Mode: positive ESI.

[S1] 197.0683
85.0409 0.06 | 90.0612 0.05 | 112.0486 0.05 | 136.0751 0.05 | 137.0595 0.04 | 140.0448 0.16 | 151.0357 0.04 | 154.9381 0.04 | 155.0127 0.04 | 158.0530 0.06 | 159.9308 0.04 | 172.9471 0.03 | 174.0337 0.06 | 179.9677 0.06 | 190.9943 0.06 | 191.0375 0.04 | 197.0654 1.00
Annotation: The ion is C7H9N4O3+. This scan alone may not settle the call. RT = 1.5 min

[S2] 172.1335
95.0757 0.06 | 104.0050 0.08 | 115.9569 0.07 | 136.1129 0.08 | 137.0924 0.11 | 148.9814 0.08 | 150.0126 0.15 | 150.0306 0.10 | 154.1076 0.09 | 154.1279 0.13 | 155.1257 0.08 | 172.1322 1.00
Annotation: Tentative composition C9H18NO2+. RT = 1.9 min

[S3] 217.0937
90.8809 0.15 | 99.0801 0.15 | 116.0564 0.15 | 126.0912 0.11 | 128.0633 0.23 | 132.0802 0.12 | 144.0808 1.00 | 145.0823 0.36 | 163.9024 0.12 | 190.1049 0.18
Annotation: Fragments with one fitting formula: 144.0808 C10H10N+, 132.0802 C9H10N+. Formula: undetermined. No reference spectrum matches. RT = 2.1 min

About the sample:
Organism: Homo sapiens
Instrument: maXis impact HD
Material: stool (fecal swab)
Extract: 90% ethanol-water
Method: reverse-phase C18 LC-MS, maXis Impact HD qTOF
Dataset: American Gut Phase 1 - Metabolomics
Tags: human, stool, fecal, metabolome
